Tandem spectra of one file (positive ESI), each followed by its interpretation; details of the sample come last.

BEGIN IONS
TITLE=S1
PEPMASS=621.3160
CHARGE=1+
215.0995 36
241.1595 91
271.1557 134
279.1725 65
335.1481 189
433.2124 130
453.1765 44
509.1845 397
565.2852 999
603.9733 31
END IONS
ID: Composition C33H51O7P2+; not identified further. A better scan would help confirm this. Elutes at 6.3 min.

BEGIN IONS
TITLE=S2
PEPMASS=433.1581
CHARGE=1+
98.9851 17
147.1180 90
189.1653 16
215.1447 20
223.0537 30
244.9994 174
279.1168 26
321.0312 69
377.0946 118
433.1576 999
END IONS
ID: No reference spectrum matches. Ranked ion formulas (unconfirmed): C24H27NaO4P+ 0.16. Precursor loses C4H8 to 377.0946. By mass alone: 147.1180 C11H15+. Elutes at 6.3 min.

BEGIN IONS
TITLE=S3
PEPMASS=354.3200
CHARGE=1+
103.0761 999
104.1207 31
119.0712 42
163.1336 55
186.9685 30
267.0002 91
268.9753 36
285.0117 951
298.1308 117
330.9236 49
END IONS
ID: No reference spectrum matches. No confident formula. By mass alone: 103.0761 C5H11O2+. Elutes at 6.5 min.

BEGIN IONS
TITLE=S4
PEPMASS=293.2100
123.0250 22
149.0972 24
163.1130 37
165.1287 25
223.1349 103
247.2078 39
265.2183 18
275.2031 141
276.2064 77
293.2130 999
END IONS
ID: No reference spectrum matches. No confident formula. Elutes at 6.5 min.

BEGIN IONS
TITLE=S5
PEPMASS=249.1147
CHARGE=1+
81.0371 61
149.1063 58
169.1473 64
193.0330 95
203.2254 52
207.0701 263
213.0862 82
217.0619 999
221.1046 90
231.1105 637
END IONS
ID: Ion formula probably C14H17O4+. A better scan would help confirm this. Much of the strong signal is not assigned to this ion. Elutes at 6.6 min.

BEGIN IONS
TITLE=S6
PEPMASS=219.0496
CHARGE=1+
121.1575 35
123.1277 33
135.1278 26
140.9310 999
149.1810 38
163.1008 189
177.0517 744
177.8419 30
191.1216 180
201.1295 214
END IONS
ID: Composition C12H11O2S+; not identified further. A better scan would help confirm this. Much of the strong signal is not assigned to this ion. Elutes at 6.7 min.

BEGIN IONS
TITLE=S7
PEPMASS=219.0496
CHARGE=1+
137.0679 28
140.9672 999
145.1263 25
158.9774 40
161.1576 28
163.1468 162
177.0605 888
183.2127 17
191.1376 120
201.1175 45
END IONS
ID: Composition C12H11O2S+; not identified further. A better scan would help confirm this. Much of the strong signal is not assigned to this ion. Elutes at 6.7 min.

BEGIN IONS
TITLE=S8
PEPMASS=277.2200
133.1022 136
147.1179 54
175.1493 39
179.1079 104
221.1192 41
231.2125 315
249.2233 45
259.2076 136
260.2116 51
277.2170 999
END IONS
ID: Ion formula probably C18H29O2+. Elutes at 6.7 min.
Peak formulas, by exact mass: 277.2170 = C18H29O2+ precursor; 259.2076 = C18H27O+ (loss of H2O); 249.2233 = C17H29O+ (loss of CO); 231.2125 = C17H27+ (loss of CH2O2); 179.1079 = C11H15O2+ (loss of C7H14); 175.1493 = C13H19+; 147.1179 = C11H15+; 133.1022 = C10H13+

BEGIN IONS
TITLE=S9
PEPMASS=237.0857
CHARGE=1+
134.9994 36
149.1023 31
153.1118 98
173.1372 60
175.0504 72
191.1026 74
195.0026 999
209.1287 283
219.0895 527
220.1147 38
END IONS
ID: Likely calcium adduct ion: CaC8H21O3S+. A better scan would help confirm this. Elutes at 6.8 min.

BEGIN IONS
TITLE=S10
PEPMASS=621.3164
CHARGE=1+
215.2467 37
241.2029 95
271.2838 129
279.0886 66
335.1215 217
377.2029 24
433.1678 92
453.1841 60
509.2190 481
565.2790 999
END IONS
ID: Composition C33H51O7P2+; not identified further. A better scan would help confirm this. Elutes at 7.4 min.

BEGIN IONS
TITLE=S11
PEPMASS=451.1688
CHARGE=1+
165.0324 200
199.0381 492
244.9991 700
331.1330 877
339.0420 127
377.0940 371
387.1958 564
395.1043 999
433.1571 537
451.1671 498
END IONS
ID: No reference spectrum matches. Ranked ion formulas (unconfirmed): C25H29ClNaO4+ 0.10. Precursor loses H2O to 433.1571, C4H8 to 395.1043. Elutes at 7.4 min.

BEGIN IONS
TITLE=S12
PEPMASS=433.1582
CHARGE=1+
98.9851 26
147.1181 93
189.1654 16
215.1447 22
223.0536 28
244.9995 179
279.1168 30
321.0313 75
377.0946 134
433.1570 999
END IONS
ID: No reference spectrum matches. Ranked ion formulas (unconfirmed): C19H31O7P2+ 0.31. Precursor loses C4H8 to 377.0946. By mass alone: 147.1181 C11H15+. Elutes at 7.4 min.

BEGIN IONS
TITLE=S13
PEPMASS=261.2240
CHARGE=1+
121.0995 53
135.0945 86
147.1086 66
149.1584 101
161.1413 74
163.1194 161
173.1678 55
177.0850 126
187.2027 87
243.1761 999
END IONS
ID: Ion formula probably C18H29O+. A better scan would help confirm this. Much of the strong signal is not assigned to this ion. Elutes at 7.5 min.

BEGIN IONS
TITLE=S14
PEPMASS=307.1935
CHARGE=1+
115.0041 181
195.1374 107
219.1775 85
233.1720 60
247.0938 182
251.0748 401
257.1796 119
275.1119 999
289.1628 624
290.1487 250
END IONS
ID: Composition C18H27O4+; not identified further. A better scan would help confirm this. Much of the strong signal is not assigned to this ion. Elutes at 7.5 min.

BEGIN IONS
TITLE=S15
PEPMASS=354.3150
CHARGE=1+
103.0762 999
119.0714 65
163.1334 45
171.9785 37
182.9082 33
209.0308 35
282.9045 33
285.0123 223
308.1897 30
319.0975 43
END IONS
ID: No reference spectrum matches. Ranked ion formulas (unconfirmed): C20H40N3O2+ 0.17. By mass alone: 119.0714 C5H11O3+, 103.0762 C5H11O2+. Elutes at 7.5 min.

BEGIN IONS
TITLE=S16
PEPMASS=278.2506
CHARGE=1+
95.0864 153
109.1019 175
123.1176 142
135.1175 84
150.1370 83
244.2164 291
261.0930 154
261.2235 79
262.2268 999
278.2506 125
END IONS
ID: Composition C18H32NO+; not identified further. A better scan would help confirm this. Elutes at 7.6 min.

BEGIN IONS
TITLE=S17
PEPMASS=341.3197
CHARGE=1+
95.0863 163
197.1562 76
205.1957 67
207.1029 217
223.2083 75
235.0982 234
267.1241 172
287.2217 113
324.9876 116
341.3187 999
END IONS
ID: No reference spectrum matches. No confident formula. By mass alone: 95.0863 C7H11+. Elutes at 7.7 min.

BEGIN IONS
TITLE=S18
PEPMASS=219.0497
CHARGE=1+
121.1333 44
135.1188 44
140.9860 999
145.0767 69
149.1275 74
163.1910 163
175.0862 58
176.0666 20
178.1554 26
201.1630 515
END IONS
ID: Ion formula probably C12H11O2S+. A better scan would help confirm this. Much of the strong signal is not assigned to this ion. Elutes at 7.8 min.

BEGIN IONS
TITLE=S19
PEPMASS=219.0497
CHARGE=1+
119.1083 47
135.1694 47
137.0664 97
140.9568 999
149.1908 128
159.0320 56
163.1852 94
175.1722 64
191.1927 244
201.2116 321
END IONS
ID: Ion formula probably C12H11O2S+. A better scan would help confirm this. Much of the strong signal is not assigned to this ion. Elutes at 7.8 min.

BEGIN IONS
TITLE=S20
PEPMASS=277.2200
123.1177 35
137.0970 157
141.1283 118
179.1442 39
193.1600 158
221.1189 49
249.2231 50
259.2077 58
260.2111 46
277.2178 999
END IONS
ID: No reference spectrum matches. No confident formula. Elutes at 7.9 min.

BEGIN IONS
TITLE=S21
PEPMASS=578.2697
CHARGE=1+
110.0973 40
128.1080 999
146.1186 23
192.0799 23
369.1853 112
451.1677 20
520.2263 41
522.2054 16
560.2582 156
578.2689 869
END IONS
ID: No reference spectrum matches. Ranked ion formulas (unconfirmed): C26H46NO9P2+ 0.75. The first would be C26H45NO9P2 as [M+H]+. Assuming C26H46NO9P2+: fragment formulas: 560.2582 C26H44NO8P2+, 520.2263 C23H40NO8P2+, 369.1853 C19H30O5P+, 128.1080 C7H14NO+. Precursor loses H2O to 560.2582. Elutes at 8.0 min.

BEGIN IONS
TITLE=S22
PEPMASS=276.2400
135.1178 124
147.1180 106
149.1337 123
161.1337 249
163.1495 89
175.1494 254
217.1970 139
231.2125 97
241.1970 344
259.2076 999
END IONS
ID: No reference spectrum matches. No confident formula. Elutes at 8.1 min.

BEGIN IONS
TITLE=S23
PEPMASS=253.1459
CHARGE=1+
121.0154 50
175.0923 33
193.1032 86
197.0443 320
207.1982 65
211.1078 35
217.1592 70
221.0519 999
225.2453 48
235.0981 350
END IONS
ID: Composition C14H21O4+; not identified further. A better scan would help confirm this. Much of the strong signal is not assigned to this ion. Elutes at 8.2 min.

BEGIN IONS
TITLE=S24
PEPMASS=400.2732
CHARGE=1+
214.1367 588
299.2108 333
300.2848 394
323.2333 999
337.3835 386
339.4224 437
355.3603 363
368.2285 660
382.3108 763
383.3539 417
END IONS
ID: Ion formula probably C21H38NO6+. Much of the strong signal is not assigned to this ion. Elutes at 8.3 min.

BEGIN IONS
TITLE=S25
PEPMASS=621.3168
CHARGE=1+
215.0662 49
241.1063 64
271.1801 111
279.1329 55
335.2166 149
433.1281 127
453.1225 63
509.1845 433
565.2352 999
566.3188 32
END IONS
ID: Composition C33H51O7P2+; not identified further. A better scan would help confirm this. Much of the strong signal is not assigned to this ion. Elutes at 8.5 min.

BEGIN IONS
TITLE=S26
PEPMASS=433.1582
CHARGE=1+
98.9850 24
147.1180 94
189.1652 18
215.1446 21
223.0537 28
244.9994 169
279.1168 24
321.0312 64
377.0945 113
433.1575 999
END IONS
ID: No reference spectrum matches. Ranked ion formulas (unconfirmed): C19H31O7P2+ 0.32. Precursor loses C4H8 to 377.0945. By mass alone: 147.1180 C11H15+. Elutes at 8.5 min.

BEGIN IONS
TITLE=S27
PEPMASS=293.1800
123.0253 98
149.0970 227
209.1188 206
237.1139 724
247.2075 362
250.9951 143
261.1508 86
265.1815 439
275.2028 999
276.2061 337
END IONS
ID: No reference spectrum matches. No confident formula. Elutes at 8.6 min.

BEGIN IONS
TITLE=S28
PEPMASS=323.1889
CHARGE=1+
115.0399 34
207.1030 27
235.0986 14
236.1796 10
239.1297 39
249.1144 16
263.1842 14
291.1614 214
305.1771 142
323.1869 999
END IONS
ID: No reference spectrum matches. Ranked ion formulas (unconfirmed): C18H27O5+ 0.89. The first would be C18H26O5 as [M+H]+. Assuming C18H27O5+: fragment formulas: 305.1771 C18H25O4+, 291.1614 C17H23O4+, 249.1144 C14H17O4+, 239.1297 C13H19O4+, 235.0986 C13H15O4+, 207.1030 C12H15O3+, 115.0399 C5H7O3+. Precursor loses H2O to 305.1771, CH4O to 291.1614. Elutes at 9.0 min.

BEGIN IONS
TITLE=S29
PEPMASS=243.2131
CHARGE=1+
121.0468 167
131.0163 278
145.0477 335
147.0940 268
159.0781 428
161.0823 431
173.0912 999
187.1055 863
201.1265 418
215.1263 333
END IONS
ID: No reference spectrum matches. No confident formula. Elutes at 9.2 min.

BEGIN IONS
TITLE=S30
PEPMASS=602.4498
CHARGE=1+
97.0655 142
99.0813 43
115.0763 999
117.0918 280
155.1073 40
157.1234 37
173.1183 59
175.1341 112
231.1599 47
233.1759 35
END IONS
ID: Ion C29H64NO11+, likely [M+NH4]+ of C29H60O11; structure open. Elutes at 9.4 min.
Candidates for C29H60O11 [M+NH4]+, with the chance of each: CC(O)COC(C)COC(C)COC(C)COC(C)COC(C)COC(C)COC(C)COC(C)COCCO (in silico), p=6%; CC(CO)OCC(C)OCC(C)OCC(C)OCC(C)OCC(C)OCC(C)OCC(C)OCC(C)OCCO (in silico), p=5%; CCOCC(O)COC(C)COC(C)COC(C)COC(C)COC(C)COC(C)COC(C)COC(C)CO, p=4%; CC(O)COC(C)COC(C)COC(C)COC(C)COC(C)COC(C)COC(C)COC(C)COC(C)O (in silico), p=3%; not listed, p=82%
Peak formulas, by exact mass: 175.1341 = C9H19O3+; 173.1183 = C9H17O3+; 155.1073 = C9H15O2+; 117.0918 = C6H13O2+; 115.0763 = C6H11O2+; 99.0813 = C6H11O+; 97.0655 = C6H9O+

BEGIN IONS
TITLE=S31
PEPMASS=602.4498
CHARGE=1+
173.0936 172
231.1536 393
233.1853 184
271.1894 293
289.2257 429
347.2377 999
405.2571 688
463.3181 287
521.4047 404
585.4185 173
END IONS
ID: Ion formula probably C29H64NO11+. A better scan would help confirm this. Elutes at 9.5 min.

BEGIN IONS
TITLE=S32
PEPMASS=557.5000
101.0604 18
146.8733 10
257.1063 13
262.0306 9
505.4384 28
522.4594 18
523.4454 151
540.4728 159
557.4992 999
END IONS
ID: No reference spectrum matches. No confident formula. Precursor loses NH3 to 540.4728. By mass alone: 101.0604 C5H9O2+. Elutes at 9.5 min.

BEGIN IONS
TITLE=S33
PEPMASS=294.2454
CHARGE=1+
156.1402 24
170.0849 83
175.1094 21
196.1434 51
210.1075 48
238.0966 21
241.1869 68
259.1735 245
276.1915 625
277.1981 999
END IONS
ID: Composition C18H32NO2+; not identified further. A better scan would help confirm this. Much of the strong signal is not assigned to this ion. Elutes at 9.7 min.

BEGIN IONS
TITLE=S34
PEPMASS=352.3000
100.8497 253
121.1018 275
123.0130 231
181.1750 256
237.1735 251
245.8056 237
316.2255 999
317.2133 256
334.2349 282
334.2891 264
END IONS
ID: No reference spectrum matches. No confident formula. Precursor loses H2O to 334.2891. By mass alone: 121.1018 C9H13+. Elutes at 9.7 min.

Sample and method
Organism: Mus musculus
Mass spectrometer: LTQ Orbitrap Velos
Preparation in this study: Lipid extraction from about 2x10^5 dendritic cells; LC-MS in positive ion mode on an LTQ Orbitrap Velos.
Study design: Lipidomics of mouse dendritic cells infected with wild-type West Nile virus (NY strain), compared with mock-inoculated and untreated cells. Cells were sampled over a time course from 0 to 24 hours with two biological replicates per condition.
Sample: treatment: mock inoculum; material: dendritic cells; method: lipidomics, positive mode, LTQ Orbitrap Velos; time: 12 h
Title: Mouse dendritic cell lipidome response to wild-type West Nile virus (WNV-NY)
Tags: omics, proteomics, West Nile virus
